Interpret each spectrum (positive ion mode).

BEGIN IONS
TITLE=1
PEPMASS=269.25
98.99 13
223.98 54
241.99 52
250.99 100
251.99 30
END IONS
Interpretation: Reads as inorganic or metal-containing ion. Estimated probability 0.80. Eluted at 0.3 min. Energy setting: 20.

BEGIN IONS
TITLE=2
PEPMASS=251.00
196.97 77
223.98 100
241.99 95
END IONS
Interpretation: Reads as inorganic or metal-containing ion. Estimated probability 0.80. Eluted at 1.1 min. Energy setting: 20.

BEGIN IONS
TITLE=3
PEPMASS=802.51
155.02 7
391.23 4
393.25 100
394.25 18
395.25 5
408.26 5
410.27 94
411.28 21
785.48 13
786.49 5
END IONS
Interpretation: Best ion formula, uncertain: C38H78NO12P2+. This ion alone may not settle the call. Estimated probability 0.62. Eluted at 1.5 min. Energy setting: 20.

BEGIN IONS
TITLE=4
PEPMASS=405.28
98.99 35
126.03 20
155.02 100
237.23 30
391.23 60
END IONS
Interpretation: Best ion formula, uncertain: C25H41O2S+. Eluted at 1.5 min. Energy setting: 20.

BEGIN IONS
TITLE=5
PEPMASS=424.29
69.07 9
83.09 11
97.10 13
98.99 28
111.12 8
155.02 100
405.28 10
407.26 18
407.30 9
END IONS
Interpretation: Best ion formula, uncertain: C24H42NO3S+. Estimated probability 0.72. Eluted at 1.5 min. Energy setting: 20.

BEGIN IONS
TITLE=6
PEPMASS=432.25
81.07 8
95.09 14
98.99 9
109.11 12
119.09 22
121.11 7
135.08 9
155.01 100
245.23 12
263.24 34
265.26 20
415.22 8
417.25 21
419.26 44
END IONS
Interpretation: Ion formula C19H40NNaO6P+; adduct and structure open. This ion alone may not settle the call. Eluted at 1.5 min. Energy setting: 20.

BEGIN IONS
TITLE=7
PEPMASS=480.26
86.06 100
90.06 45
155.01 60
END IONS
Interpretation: Best ion formula, uncertain: C26H40NO5S+. What was isolated is the M+2 isotope of that ion. Eluted at 1.6 min. Energy setting: 20.

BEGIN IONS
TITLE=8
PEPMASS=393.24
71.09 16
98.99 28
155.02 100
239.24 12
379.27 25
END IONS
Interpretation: Best ion formula, uncertain: C19H38O6P+. This scan alone may not settle the call. Eluted at 1.6 min. Energy setting: 20.

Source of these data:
Source: Homo sapiens
MS platform: Bruker Impact II QqTOF
Study design: Serum metabolomics of adults with NAFLD-related cirrhosis, grouped as compensated or decompensated at baseline. The study asks whether serum metabolic signatures support gut microbial signatures of hepatic decompensation.
Preparation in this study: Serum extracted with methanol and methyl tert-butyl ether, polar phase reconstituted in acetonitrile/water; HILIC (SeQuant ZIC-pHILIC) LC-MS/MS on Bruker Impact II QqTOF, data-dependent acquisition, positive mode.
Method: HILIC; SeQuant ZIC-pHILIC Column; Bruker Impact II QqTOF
Clinical group: compensated NAFLD-related cirrhosis
Material: serum
This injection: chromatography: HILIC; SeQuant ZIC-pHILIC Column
Title: Cirrhosis-related metabolomics study
